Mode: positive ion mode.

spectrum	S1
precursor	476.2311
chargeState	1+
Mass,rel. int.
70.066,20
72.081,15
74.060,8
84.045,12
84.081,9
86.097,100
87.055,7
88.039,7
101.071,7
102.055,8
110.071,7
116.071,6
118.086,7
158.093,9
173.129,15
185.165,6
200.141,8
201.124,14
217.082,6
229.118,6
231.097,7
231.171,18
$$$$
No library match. Candidate ion formulas, none certain: C26H35KN3O3+ (100% of fragment height). Top candidate: [M+K]+ of C26H35N3O3. Under C26H35KN3O3+: assigned ions: 231.171 C11H23N2O3+, 201.124 C9H17N2O3+, 185.165 C10H21N2O+, 173.129 C8H17N2O2+, 158.093 C6H12N3O2+, 118.086 C5H12NO2+, 116.071 C5H10NO2+, 110.071 C5H8N3+, 102.055 C4H8NO2+, 101.071 C4H9N2O+, 88.039 C3H6NO2+, 87.055 C3H7N2O+, 86.097 C5H12N+, 84.081 C5H10N+, 84.045 C4H6NO+, 74.060 C3H8NO+, 72.081 C4H10N+, 70.066 C4H8N+. Eluted at 48 s.

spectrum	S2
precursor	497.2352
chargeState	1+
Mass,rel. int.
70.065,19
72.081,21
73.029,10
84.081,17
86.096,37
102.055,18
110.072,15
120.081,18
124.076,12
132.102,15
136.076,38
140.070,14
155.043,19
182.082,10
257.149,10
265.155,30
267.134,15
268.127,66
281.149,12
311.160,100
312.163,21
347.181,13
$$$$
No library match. No formula scored well. Small ions: 102.055 C4H8NO2+, 86.096 C5H12N+, 84.081 C5H10N+, 73.029 C3H5O2+, 72.081 C4H10N+, 70.065 C4H8N+. Often a marker: 86.096 (leucine or isoleucine immonium), 84.081 (lysine or pipecolate immonium), 70.065 (proline immonium); isomers are possible. Eluted at 47 s.

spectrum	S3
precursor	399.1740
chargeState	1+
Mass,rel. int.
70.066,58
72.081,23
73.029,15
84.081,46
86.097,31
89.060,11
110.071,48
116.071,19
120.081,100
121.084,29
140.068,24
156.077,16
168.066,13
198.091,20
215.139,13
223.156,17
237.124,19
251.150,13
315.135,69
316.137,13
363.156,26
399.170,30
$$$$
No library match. No formula scored well. Small ions: 116.071 C5H10NO2+, 89.060 C4H9O2+, 86.097 C5H12N+, 84.081 C5H10N+, 73.029 C3H5O2+, 72.081 C4H10N+, 70.066 C4H8N+. Often a marker: 86.097 (leucine or isoleucine immonium), 84.081 (lysine or pipecolate immonium), 70.066 (proline immonium); isomers are possible. Eluted at 46 s.

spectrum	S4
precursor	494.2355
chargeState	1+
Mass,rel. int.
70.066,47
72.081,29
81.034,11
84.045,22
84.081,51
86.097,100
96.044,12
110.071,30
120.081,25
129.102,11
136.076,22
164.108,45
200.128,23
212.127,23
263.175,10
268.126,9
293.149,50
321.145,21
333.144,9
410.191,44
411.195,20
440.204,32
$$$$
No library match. No formula scored well. Neutral losses: 3 H2O to 440.204. Small ions: 164.108 C10H14NO+, 86.097 C5H12N+, 84.081 C5H10N+, 84.045 C4H6NO+, 72.081 C4H10N+, 70.066 C4H8N+. Often a marker: 86.097 (leucine or isoleucine immonium), 84.081 (lysine or pipecolate immonium), 84.045 (glutamate or glutamine fragment); isomers are possible. Eluted at 48 s.

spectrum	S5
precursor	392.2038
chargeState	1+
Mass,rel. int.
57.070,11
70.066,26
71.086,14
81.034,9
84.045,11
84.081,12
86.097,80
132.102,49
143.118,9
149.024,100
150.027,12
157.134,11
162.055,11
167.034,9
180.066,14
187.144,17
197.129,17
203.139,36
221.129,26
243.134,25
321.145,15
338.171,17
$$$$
Tentative composition C16H30N3O8+. Another ion of the same compound would help confirm this. Eluted at 41 s.
Peaks:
- m/z 57.070 C4H9+
- m/z 70.066 C4H8N+
- m/z 71.086 C5H11+
- m/z 81.034 C5H5O+
- m/z 84.045 C4H6NO+
- m/z 84.081 C5H10N+
- m/z 86.097 C5H12N+
- m/z 132.102 C6H14NO2+
- m/z 143.118 C7H15N2O+
- m/z 149.024 C8H5O3+
- m/z 157.134 C8H17N2O+
- m/z 162.055 C9H8NO2+
- m/z 167.034 C8H7O4+
- m/z 180.066 C9H10NO3+
- m/z 187.144 C9H19N2O2+
- m/z 197.129 C10H17N2O2+
- m/z 203.139 C9H19N2O3+
- m/z 243.134 C11H19N2O4+
- m/z 321.145 C16H21N2O5+ (loss of H9NO3)
- m/z 338.171 C16H24N3O5+ (loss of 3 H2O)

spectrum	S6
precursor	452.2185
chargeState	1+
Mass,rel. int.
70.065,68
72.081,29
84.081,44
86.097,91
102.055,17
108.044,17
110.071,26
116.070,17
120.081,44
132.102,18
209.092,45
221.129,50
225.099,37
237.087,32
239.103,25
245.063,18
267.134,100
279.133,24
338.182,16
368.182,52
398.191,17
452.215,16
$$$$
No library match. No formula scored well. Small ions: 116.070 C5H10NO2+, 102.055 C4H8NO2+, 86.097 C5H12N+, 84.081 C5H10N+, 72.081 C4H10N+, 70.065 C4H8N+. Often a marker: 86.097 (leucine or isoleucine immonium), 84.081 (lysine or pipecolate immonium), 70.065 (proline immonium); isomers are possible. Eluted at 48 s.

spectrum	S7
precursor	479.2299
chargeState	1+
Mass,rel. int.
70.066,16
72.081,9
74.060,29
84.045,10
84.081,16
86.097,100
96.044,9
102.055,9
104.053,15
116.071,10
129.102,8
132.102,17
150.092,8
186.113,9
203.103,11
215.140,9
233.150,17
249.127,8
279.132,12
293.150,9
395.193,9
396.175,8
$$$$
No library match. No formula scored well. Small ions: 116.071 C5H10NO2+, 102.055 C4H8NO2+, 86.097 C5H12N+, 84.081 C5H10N+, 84.045 C4H6NO+, 74.060 C3H8NO+, 72.081 C4H10N+, 70.066 C4H8N+. Often a marker: 86.097 (leucine or isoleucine immonium), 84.081 (lysine or pipecolate immonium), 70.066 (proline immonium); isomers are possible. Eluted at 42 s.

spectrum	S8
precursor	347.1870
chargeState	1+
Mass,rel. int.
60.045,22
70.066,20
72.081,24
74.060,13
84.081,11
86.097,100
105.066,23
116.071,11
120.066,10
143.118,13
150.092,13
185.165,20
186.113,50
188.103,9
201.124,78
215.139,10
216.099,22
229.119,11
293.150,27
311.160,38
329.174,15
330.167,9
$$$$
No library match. No formula scored well. Small ions: 116.071 C5H10NO2+, 86.097 C5H12N+, 84.081 C5H10N+, 74.060 C3H8NO+, 72.081 C4H10N+, 70.066 C4H8N+, 60.045 C2H6NO+. Often a marker: 86.097 (leucine or isoleucine immonium), 70.066 (proline immonium); isomers are possible. Eluted at 40 s.

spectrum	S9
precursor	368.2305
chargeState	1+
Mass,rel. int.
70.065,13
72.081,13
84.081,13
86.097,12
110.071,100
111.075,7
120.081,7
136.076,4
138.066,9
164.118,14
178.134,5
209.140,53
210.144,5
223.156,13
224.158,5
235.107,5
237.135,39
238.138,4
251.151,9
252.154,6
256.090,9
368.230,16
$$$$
Likely formula C17H29N5O4 ([M+H]+, ion C17H30N5O4+). Eluted at 42 s.
Peaks:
- m/z 70.065 C4H8N+
- m/z 72.081 C4H10N+
- m/z 84.081 C5H10N+
- m/z 86.097 C5H12N+
- m/z 110.071 C5H8N3+
- m/z 136.076 C8H10NO+
- m/z 138.066 C6H8N3O+
- m/z 164.118 C9H14N3+
- m/z 178.134 C10H16N3+
- m/z 209.140 C10H17N4O+
- m/z 223.156 C11H19N4O+
- m/z 237.135 C11H17N4O2+
- m/z 251.151 C12H19N4O2+
- m/z 368.230 precursor
Chance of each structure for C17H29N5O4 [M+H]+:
- CCC(C)C(NC(=O)C(NC(=O)C(N)Cc1cnc[nH]1)C(C)C)C(=O)O (0.17)
- CC(C)CC(NC(=O)C(NC(=O)C(N)Cc1cnc[nH]1)C(C)C)C(=O)O (0.06)
- other (0.77)

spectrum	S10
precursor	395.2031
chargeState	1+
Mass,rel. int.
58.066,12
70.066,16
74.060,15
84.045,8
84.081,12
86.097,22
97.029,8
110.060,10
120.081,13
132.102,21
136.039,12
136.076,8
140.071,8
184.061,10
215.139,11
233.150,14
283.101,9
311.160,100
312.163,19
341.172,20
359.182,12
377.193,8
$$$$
Likely formula C16H30N2O9 ([M+H]+, ion C16H31N2O9+). Class: Carboxylic acids and derivatives. Eluted at 40 s.
Peaks:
- m/z 58.066 C3H8N+
- m/z 70.066 C4H8N+
- m/z 74.060 C3H8NO+
- m/z 84.045 C4H6NO+
- m/z 84.081 C5H10N+
- m/z 86.097 C5H12N+
- m/z 97.029 C5H5O2+
- m/z 110.060 C6H8NO+
- m/z 132.102 C6H14NO2+
- m/z 136.039 C7H6NO2+
- m/z 136.076 C8H10NO+
- m/z 140.071 C7H10NO2+
- m/z 184.061 C8H10NO4+
- m/z 215.139 C10H19N2O3+
- m/z 233.150 C10H21N2O4+
- m/z 283.101 C10H19O9+
- m/z 311.160 C15H23N2O5+ (loss of CH8O4)
- m/z 341.172 C16H25N2O6+ (loss of 3 H2O)
- m/z 359.182 C16H27N2O7+ (loss of 2 H2O)
- m/z 377.193 C16H29N2O8+ (loss of H2O)

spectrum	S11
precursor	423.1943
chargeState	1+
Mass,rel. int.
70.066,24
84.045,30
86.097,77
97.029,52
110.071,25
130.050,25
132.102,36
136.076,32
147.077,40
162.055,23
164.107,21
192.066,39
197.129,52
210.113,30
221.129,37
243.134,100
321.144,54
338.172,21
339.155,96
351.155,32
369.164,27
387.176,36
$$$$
Likely formula C17H30N2O10 ([M+H]+, ion C17H31N2O10+). Class: Carboxylic acids and derivatives. Eluted at 43 s.
Peaks:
- m/z 70.066 C4H8N+
- m/z 84.045 C4H6NO+
- m/z 86.097 C5H12N+
- m/z 97.029 C5H5O2+
- m/z 130.050 C5H8NO3+
- m/z 132.102 C6H14NO2+
- m/z 136.076 C8H10NO+
- m/z 147.077 C5H11N2O3+
- m/z 162.055 C9H8NO2+
- m/z 164.107 C10H14NO+
- m/z 192.066 C10H10NO3+
- m/z 197.129 C10H17N2O2+
- m/z 210.113 C11H16NO3+
- m/z 221.129 C12H17N2O2+
- m/z 243.134 C11H19N2O4+
- m/z 321.144 C16H21N2O5+
- m/z 339.155 C16H23N2O6+ (loss of CH8O4)
- m/z 351.155 C17H23N2O6+ (loss of H8O4)
- m/z 369.164 C17H25N2O7+ (loss of 3 H2O)
- m/z 387.176 C17H27N2O8+ (loss of 2 H2O)
Chance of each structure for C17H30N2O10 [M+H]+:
- CC(C)CC(NC(=O)C(CCC(=O)O)NCC(=O)C(O)C(O)C(O)CO)C(=O)O (in silico) (0.06)
- N-Fructosyl isoleucylglutamate, CCC(C)C(NCC1(O)OCC(O)C(O)C1O)C(=O)NC(CCC(=O)O)C(=O)O (0.05)
- other (0.89)

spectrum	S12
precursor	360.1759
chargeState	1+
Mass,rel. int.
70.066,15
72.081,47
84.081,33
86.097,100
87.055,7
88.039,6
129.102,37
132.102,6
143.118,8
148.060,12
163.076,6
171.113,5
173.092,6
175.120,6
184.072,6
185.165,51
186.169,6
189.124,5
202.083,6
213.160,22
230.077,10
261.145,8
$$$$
Tentative composition C15H26N3O7+. Eluted at 49 s.
Peaks:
- m/z 70.066 C4H8N+
- m/z 72.081 C4H10N+
- m/z 84.081 C5H10N+
- m/z 86.097 C5H12N+
- m/z 87.055 C3H7N2O+
- m/z 88.039 C3H6NO2+
- m/z 132.102 C6H14NO2+
- m/z 143.118 C7H15N2O+
- m/z 148.060 C5H10NO4+
- m/z 163.076 C10H11O2+
- m/z 171.113 C8H15N2O2+
- m/z 173.092 C7H13N2O3+
- m/z 184.072 C7H10N3O3+
- m/z 185.165 C10H21N2O+
- m/z 189.124 C8H17N2O3+
- m/z 202.083 C7H12N3O4+
- m/z 213.160 C11H21N2O2+
- m/z 230.077 C8H12N3O5+
- m/z 261.145 C11H21N2O5+ (loss of C4H5NO2)

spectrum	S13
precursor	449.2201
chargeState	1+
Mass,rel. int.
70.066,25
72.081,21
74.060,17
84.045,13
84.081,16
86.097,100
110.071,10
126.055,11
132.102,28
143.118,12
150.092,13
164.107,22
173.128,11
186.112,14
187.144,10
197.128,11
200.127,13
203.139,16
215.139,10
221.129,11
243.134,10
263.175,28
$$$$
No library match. No formula scored well. Small ions: 86.097 C5H12N+, 84.081 C5H10N+, 84.045 C4H6NO+, 74.060 C3H8NO+, 72.081 C4H10N+, 70.066 C4H8N+. Often a marker: 86.097 (leucine or isoleucine immonium), 84.081 (lysine or pipecolate immonium), 70.066 (proline immonium); isomers are possible. Eluted at 42 s.

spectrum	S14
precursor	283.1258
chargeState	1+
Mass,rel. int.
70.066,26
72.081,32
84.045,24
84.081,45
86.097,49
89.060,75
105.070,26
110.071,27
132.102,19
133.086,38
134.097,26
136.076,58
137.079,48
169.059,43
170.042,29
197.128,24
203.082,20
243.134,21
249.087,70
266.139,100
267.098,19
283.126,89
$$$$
Likely formula C11H20N2O5 ([M+Na]+, ion C11H20N2NaO5+). Class: Carboxylic acids and derivatives. Eluted at 46 s.
Peaks:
- m/z 70.066 C4H8N+
- m/z 72.081 C4H10N+
- m/z 84.045 C4H6NO+
- m/z 84.081 C5H10N+
- m/z 86.097 C5H12N+
- m/z 89.060 C4H9O2+
- m/z 105.070 C8H9+
- m/z 132.102 C6H14NO2+
- m/z 133.086 C6H13O3+
- m/z 134.097 C9H12N+
- m/z 136.076 C8H10NO+
- m/z 169.059 C5H10N2NaO3+
- m/z 170.042 C5H9NNaO4+
- m/z 197.128 C10H17N2O2+ (loss of CH3NaO3)
- m/z 243.134 C11H19N2O4+ (loss of HNaO)
- m/z 283.126 precursor

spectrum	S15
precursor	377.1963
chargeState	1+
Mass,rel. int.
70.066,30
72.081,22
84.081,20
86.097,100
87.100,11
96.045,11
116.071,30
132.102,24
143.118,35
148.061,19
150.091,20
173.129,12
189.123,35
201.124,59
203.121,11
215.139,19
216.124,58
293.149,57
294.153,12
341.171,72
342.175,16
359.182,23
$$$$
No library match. No formula scored well. Small ions: 116.071 C5H10NO2+, 86.097 C5H12N+, 84.081 C5H10N+, 72.081 C4H10N+, 70.066 C4H8N+. Often a marker: 86.097 (leucine or isoleucine immonium), 84.081 (lysine or pipecolate immonium), 70.066 (proline immonium); isomers are possible. Eluted at 39 s.

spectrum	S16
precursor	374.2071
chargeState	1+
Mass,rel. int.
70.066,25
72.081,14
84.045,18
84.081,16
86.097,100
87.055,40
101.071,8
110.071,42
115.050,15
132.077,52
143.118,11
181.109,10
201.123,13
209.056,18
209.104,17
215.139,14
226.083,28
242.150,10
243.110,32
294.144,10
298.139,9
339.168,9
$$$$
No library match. Candidate ion formulas, none certain: C20H28N3O4+ (87% of fragment height). Top candidate: [M+H]+ of C20H27N3O4. Under C20H28N3O4+: fragments: 294.144 C14H20N3O4+, 242.150 C11H20N3O3+, 226.083 C9H12N3O4+, 215.139 C10H19N2O3+, 209.056 C9H9N2O4+, 201.123 C9H17N2O3+, 143.118 C7H15N2O+, 132.077 C4H10N3O2+, 115.050 C4H7N2O2+, 110.071 C5H8N3+, 101.071 C4H9N2O+, 87.055 C3H7N2O+, 86.097 C5H12N+, 84.081 C5H10N+, 84.045 C4H6NO+, 72.081 C4H10N+, 70.066 C4H8N+. Eluted at 40 s.

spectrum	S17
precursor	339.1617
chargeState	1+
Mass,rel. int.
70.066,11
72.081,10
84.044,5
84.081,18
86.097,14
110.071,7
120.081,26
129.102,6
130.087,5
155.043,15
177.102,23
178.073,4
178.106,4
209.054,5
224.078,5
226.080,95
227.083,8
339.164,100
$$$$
Tentative composition C13H24N4NaO5+. This scan alone may not settle the call. Eluted at 49 s.
Peaks:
- m/z 70.066 C4H8N+
- m/z 72.081 C4H10N+
- m/z 84.044 C4H6NO+
- m/z 84.081 C5H10N+
- m/z 86.097 C5H12N+
- m/z 110.071 C5H8N3+
- m/z 130.087 C6H12NO2+
- m/z 155.043 C4H8N2NaO3+
- m/z 177.102 C10H13N2O+
- m/z 209.054 C7H10N2NaO4+
- m/z 226.080 C7H13N3NaO4+
- m/z 339.164 precursor

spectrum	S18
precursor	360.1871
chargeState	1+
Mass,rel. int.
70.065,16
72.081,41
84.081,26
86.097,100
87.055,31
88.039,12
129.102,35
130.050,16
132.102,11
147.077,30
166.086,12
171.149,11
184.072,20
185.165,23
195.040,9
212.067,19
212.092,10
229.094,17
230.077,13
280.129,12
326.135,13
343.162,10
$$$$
Likely formula C14H25N5O6 ([M+H]+, ion C14H26N5O6+). Class: Polypeptides. This scan alone may not settle the call. Eluted at 38 s.
Peaks:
- m/z 70.065 C4H8N+
- m/z 72.081 C4H10N+
- m/z 84.081 C5H10N+
- m/z 86.097 C5H12N+
- m/z 87.055 C3H7N2O+
- m/z 88.039 C3H6NO2+
- m/z 130.050 C5H8NO3+
- m/z 132.102 C6H14NO2+
- m/z 147.077 C5H11N2O3+
- m/z 166.086 C9H12NO2+
- m/z 171.149 C9H19N2O+
- m/z 184.072 C7H10N3O3+
- m/z 185.165 C10H21N2O+
- m/z 195.040 C8H7N2O4+
- m/z 212.067 C8H10N3O4+
- m/z 212.092 C10H14NO4+
- m/z 229.094 C8H13N4O4+
- m/z 230.077 C8H12N3O5+
- m/z 280.129 C13H18N3O4+ (loss of CH8N2O2)
- m/z 343.162 C14H23N4O6+ (loss of NH3)
Chance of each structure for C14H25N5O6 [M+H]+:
- Asn-Asn-Ile, CCC(C)C(NC(=O)C(CC(N)=O)NC(=O)C(N)CC(N)=O)C(=O)O (0.17)
- Asn-Asn-Leu, CC(C)CC(NC(=O)C(CC(N)=O)NC(=O)C(N)CC(N)=O)C(=O)O (0.05)
- other (0.78)

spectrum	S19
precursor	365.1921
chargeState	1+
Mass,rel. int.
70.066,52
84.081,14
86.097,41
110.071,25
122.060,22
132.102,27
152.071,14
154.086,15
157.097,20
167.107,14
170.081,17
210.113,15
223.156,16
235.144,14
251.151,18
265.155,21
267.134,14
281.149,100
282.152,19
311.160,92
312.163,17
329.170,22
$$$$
Likely formula C15H28N2O8 ([M+H]+, ion C15H29N2O8+). Eluted at 47 s.
Peaks:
- m/z 70.066 C4H8N+
- m/z 84.081 C5H10N+
- m/z 86.097 C5H12N+
- m/z 122.060 C7H8NO+
- m/z 132.102 C6H14NO2+
- m/z 152.071 C8H10NO2+
- m/z 154.086 C8H12NO2+
- m/z 157.097 C7H13N2O2+
- m/z 167.107 C10H15O2+
- m/z 170.081 C8H12NO3+
- m/z 223.156 C13H21NO2+•
- m/z 235.144 C13H19N2O2+
- m/z 251.151 C11H23O6+
- m/z 265.155 C14H21N2O3+
- m/z 267.134 C13H19N2O4+ (loss of C2H10O4)
- m/z 281.149 C14H21N2O4+ (loss of CH8O4)
- m/z 311.160 C15H23N2O5+ (loss of 3 H2O)
- m/z 329.170 C15H25N2O6+ (loss of 2 H2O)

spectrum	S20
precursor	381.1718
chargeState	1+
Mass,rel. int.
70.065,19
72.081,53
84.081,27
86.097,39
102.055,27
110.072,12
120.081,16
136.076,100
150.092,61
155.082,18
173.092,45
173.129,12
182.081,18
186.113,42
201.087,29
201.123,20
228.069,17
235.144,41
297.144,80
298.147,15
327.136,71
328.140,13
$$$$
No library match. No formula scored well. Small ions: 102.055 C4H8NO2+, 86.097 C5H12N+, 84.081 C5H10N+, 72.081 C4H10N+, 70.065 C4H8N+. Often a marker: 86.097 (leucine or isoleucine immonium), 84.081 (lysine or pipecolate immonium), 70.065 (proline immonium); isomers are possible. Eluted at 43 s.

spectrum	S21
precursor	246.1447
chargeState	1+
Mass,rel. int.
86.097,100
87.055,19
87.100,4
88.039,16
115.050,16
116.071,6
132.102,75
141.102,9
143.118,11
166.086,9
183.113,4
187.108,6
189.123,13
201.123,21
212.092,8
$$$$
Likely formula C10H19N3O4 ([M+H]+, ion C10H20N3O4+). Class: Carboxylic acids and derivatives. Eluted at 46 s.
Peaks:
- m/z 86.097 C5H12N+
- m/z 87.055 C3H7N2O+
- m/z 88.039 C3H6NO2+
- m/z 115.050 C4H7N2O2+
- m/z 116.071 C5H10NO2+
- m/z 132.102 C6H14NO2+
- m/z 141.102 C7H13N2O+
- m/z 143.118 C7H15N2O+
- m/z 166.086 C9H12NO2+ (loss of CH8N2O2)
- m/z 183.113 C9H15N2O2+ (loss of CH5NO2)
- m/z 187.108 C8H15N2O3+ (loss of C2H5NO)
- m/z 189.123 C8H17N2O3+ (loss of C2H3NO)
- m/z 201.123 C9H17N2O3+ (loss of CH3NO)
Chance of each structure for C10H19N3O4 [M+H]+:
- Asn-Leu, CC(C)CC(NC(=O)C(N)CC(N)=O)C(=O)O (0.12)
- Asparaginyl-Isoleucine, CCC(C)C(NC(=O)C(N)CC(N)=O)C(=O)O (0.04)
- other (0.84)

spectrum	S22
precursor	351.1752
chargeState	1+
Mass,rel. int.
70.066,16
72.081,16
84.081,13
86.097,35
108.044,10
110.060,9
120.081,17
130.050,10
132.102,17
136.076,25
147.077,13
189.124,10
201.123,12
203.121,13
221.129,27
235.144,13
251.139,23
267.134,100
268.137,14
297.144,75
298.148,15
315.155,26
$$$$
Likely formula C14H26N2O8 ([M+H]+, ion C14H27N2O8+). Class: Carboxylic acids and derivatives. Eluted at 44 s.
Peaks:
- m/z 70.066 C4H8N+
- m/z 72.081 C4H10N+
- m/z 84.081 C5H10N+
- m/z 86.097 C5H12N+
- m/z 108.044 C6H6NO+
- m/z 110.060 C6H8NO+
- m/z 130.050 C5H8NO3+
- m/z 132.102 C6H14NO2+
- m/z 136.076 C8H10NO+
- m/z 147.077 C5H11N2O3+
- m/z 189.124 C8H17N2O3+
- m/z 201.123 C9H17N2O3+
- m/z 221.129 C12H17N2O2+
- m/z 235.144 C13H19N2O2+
- m/z 251.139 C13H19N2O3+
- m/z 267.134 C13H19N2O4+ (loss of CH8O4)
- m/z 297.144 C14H21N2O5+ (loss of 3 H2O)
- m/z 315.155 C14H23N2O6+ (loss of 2 H2O)
Chance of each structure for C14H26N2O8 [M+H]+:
- CC(C)CC(NC(=O)CNCC(=O)C(O)C(O)C(O)CO)C(=O)O (in silico) (0.10)
- CCC(C)C(NC(=O)CNCC(=O)C(O)C(O)C(O)CO)C(=O)O (in silico) (0.03)
- other (0.87)

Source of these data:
Organism: Mus musculus
Acquired on: QExactive
Preparation in this study: Fecal pellets dried, homogenized, extracted with 50% methanol, resuspended in 50:50 methanol/water. UHPLC Kinetex C18 with water/acetonitrile 0.1% formic acid gradient, Q Exactive, positive mode, data-dependent MS2.
Study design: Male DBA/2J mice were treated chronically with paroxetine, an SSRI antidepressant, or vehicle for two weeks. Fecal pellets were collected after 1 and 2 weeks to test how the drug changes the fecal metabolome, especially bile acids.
This injection: strain: DBA/2J; material: feces; time: 1 week
Title: Mouse Paroxetine administration
